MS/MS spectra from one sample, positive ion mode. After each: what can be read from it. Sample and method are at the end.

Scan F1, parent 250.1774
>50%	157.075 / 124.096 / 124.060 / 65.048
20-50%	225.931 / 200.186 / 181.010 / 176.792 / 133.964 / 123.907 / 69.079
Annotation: Ion formula C13H25NNaO2+; adduct and structure open. Another ion of the same compound would help confirm this. Some main peaks are unassigned, so the spectrum may be mixed. RT 0.7 min.

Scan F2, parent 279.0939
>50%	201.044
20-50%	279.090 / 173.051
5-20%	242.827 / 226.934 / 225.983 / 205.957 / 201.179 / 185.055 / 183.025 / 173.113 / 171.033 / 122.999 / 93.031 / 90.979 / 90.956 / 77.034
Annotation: Ion formula C18H16OP+; adduct and structure open. Some main peaks are unassigned, so the spectrum may be mixed. RT 0.7 min.

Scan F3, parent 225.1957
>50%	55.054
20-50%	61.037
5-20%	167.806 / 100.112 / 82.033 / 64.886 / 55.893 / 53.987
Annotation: [M+H]+ of C13H24N2O; best candidate, uncertain: Dicyclohexylurea, O=C(NC1CCCCC1)NC1CCCCC1. Confidence 0.66. RT 0.8 min.
Assigned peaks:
  100.112 C6H14N+ (C7H11NO lost)
  55.054 C4H7+ (C9H18N2O lost)
Structure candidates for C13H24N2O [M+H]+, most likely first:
  Dicyclohexylurea, O=C(NC1CCCCC1)NC1CCCCC1, p=0.66
  not listed, p=0.34

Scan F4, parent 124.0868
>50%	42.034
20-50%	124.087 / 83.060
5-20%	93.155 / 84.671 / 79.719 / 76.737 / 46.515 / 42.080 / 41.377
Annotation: Ion formula C6H10N3+; adduct and structure open. Confidence 0.98. RT 0.8 min.
Assigned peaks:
  124.087 C6H10N3+ (precursor)
  83.060 C4H7N2+ (C2H3N lost)
  42.034 C2H4N+ (C4H6N2 lost)

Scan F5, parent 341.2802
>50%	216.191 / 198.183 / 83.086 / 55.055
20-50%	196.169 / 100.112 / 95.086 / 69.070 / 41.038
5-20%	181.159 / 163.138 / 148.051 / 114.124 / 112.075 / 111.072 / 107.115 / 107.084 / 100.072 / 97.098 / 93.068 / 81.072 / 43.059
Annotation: Tentatively CUDA (internal standard), O=C(O)CCCCCCCCCCCNC(=O)NC1CCCCC1 or a related isomer (C19H36N2O3, [M+H]+). A better scan would help confirm this. Confidence 0.50. RT 0.8 min.
Assigned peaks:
  196.169 C12H22NO+ (C7H15NO2 lost)
  148.051 C9H8O2+•
  112.075 C6H10NO+
  100.112 C6H14N+
  95.086 C7H11+
  83.086 C6H11+
  69.070 C5H9+
  55.055 C4H7+
  41.038 C3H5+
Structure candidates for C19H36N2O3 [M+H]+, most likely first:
  CUDA (internal standard), O=C(O)CCCCCCCCCCCNC(=O)NC1CCCCC1, p=0.50
  not listed, p=0.50

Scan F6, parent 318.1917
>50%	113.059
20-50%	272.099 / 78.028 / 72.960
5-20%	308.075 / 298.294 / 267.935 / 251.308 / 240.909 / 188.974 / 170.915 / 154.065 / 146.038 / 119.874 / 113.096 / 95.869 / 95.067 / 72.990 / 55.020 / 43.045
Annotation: Not annotated. RT 0.8 min.

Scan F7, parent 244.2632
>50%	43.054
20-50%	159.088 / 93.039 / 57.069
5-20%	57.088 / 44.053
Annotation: Best ion formula, uncertain: C15H34NO+. A better scan would help confirm this. Confidence 0.83. RT 0.9 min.
Assigned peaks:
  57.069 C4H9+ (C11H25NO lost)
  43.054 C3H7+

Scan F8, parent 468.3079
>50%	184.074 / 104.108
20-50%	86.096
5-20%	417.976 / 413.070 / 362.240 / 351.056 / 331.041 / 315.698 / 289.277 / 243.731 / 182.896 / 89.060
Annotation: Ion formula C22H47NO7P+; adduct and structure open. A better scan would help confirm this. RT 1.0 min.

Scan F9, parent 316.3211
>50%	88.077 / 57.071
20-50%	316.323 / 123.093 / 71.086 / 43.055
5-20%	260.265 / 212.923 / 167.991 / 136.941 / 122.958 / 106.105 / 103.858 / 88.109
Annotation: Best ion formula, uncertain: C19H42NO2+. RT 1.0 min.

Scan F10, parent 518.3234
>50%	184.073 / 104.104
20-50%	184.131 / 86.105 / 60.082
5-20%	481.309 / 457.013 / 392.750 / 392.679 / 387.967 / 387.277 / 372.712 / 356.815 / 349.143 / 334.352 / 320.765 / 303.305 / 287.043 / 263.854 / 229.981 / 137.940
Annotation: Ion formula C26H49NO7P+; adduct and structure open. Some main peaks are unassigned, so the spectrum may be mixed. RT 1.1 min.

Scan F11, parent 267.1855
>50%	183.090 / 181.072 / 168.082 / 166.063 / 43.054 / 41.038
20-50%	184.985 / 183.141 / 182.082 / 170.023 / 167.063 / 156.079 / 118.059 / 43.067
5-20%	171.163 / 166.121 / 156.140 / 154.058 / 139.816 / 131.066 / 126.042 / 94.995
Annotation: Best ion formula, uncertain: C18H23N2+. Some main peaks are unassigned, so the spectrum may be mixed. RT 1.1 min.

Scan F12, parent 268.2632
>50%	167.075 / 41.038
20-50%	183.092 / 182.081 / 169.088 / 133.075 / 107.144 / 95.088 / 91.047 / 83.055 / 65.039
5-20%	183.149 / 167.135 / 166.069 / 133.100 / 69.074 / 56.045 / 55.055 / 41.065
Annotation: Best ion formula, uncertain: C17H34NO+. Another ion of the same compound would help confirm this. Some main peaks are unassigned, so the spectrum may be mixed. RT 1.1 min.

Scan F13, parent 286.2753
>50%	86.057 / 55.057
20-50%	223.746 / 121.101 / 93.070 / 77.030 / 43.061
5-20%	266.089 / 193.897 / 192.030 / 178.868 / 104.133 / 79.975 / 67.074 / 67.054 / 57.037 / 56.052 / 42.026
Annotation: Ion formula C17H36NO2+; adduct and structure open. A better scan would help confirm this. Some main peaks are unassigned, so the spectrum may be mixed. RT 1.2 min.

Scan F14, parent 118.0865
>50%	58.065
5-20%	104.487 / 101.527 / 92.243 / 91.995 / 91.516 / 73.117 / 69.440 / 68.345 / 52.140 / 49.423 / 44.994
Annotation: Ion formula C5H12NO2+; adduct and structure open. Confidence 0.99. RT 1.2 min.
Assigned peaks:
  58.065 C3H8N+ (C2H4O2 lost)

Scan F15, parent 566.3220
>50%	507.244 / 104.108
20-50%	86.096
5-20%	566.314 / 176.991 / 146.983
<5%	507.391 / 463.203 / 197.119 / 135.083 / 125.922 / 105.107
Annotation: Ion formula C28H50NNaO7P+; adduct and structure open. A better scan would help confirm this. RT 1.2 min.

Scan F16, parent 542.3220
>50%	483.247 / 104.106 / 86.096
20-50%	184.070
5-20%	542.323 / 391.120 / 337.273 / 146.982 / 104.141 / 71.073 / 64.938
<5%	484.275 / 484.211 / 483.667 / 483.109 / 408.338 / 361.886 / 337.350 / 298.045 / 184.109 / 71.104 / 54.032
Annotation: Likely formula C26H50NO7P ([M+Na]+, ion C26H50NNaO7P+). Class: Glycerophospholipids. Confidence 0.94. RT 1.3 min.
Assigned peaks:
  542.323 C26H50NNaO7P+ (precursor)
  483.247 C23H41NaO7P+ (C3H9N lost)
  337.273 C21H37O3+
  146.982 C2H5NaO4P+
  104.106 C5H14NO+
  86.096 C5H12N+
  54.032 CH5NNa+

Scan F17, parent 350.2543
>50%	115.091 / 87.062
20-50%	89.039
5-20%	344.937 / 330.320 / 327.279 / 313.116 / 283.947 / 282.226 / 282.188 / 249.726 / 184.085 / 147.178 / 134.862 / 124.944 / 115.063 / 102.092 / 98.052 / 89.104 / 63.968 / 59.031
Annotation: No annotation. RT 1.4 min.

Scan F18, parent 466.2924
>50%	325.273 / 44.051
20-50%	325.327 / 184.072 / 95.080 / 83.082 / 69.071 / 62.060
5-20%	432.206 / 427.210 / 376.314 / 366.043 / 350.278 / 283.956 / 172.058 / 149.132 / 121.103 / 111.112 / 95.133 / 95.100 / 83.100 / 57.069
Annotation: Best ion formula, uncertain: C22H45NO7P+. Some main peaks are unassigned, so the spectrum may be mixed. RT 1.4 min.

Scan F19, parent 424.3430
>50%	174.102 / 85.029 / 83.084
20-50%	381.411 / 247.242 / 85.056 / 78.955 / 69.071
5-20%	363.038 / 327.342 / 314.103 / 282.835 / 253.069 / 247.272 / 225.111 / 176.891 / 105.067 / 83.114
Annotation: Best ion formula, uncertain: C25H46NO4+. RT 1.4 min.

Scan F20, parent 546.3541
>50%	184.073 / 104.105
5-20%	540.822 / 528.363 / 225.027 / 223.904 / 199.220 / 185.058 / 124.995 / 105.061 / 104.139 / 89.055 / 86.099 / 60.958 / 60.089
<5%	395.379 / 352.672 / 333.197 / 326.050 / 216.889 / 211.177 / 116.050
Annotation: Best ion formula, uncertain: C26H54NNaO7P+. A better scan would help confirm this. RT 1.5 min.

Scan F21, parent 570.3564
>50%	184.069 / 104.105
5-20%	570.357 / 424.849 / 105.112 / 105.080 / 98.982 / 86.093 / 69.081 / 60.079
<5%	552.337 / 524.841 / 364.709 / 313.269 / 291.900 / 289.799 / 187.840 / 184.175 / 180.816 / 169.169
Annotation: Ion formula C30H53NO7P+; adduct and structure open. A better scan would help confirm this. Some main peaks are unassigned, so the spectrum may be mixed. RT 1.5 min.

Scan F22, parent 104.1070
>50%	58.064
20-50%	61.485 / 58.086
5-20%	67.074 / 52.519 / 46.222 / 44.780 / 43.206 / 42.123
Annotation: Ion formula C5H14NO+; adduct and structure open. May be an in-source fragment. Some main peaks are unassigned, so the spectrum may be mixed. RT 1.5 min.

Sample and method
Sample origin: Rattus norvegicus
Study design: Rats were fed diets differing in starch type (control amylopectin starch, high-amylose resistant starch, whole grain waxy flour, whole grain high-amylose flour). Plasma metabolites, especially indoles and bile salts that gut microbiota may modify, were profiled by mass spectrometry.
Group: pooled sample per diet group
Treatment: whole grain + resistant starch
Material: plasma
Method: lipidomics CSH MS/MS positive
Project: Metabolomics Workbench ST000343 - GNPS - Modification of metabolites by gut microbiota in response to diet
